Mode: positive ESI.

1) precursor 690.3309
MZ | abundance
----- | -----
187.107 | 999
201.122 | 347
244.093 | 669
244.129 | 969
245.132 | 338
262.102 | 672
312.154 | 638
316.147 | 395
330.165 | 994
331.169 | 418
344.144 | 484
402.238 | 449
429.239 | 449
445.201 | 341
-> Likely formula C28H47N7O13 ([M+H]+, ion C28H48N7O13+). This scan alone may not settle the call. (p = 0.75). Elutes at 2.9 min.
Fragment ions: 402.238: C22H32N3O4+; 201.122: C9H17N2O3+; 187.107: C8H15N2O3+

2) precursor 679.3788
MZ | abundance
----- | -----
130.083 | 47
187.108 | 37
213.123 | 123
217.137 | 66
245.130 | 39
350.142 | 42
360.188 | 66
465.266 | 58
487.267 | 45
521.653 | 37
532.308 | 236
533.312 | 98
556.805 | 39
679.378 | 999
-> Best ion formula, uncertain: C34H52N6NaO7+. Another ion of the same compound would help confirm this. (p = 0.68). Elutes at 4.1 min.

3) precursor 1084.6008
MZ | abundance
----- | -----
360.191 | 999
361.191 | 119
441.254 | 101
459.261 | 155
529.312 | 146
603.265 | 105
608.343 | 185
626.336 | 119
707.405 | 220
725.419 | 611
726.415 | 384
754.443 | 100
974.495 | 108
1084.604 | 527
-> Best ion formula, uncertain: C52H82N11O14+. (p = 0.58). Elutes at 4.2 min.

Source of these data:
Source given for the study: Homo sapiens
Mass spectrometer: maXis
Preparation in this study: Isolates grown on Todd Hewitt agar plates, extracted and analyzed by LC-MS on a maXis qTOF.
Medium: Todd Hewitt agar
Material: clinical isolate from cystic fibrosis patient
Title: CF Strains Todd Hewitt Agar
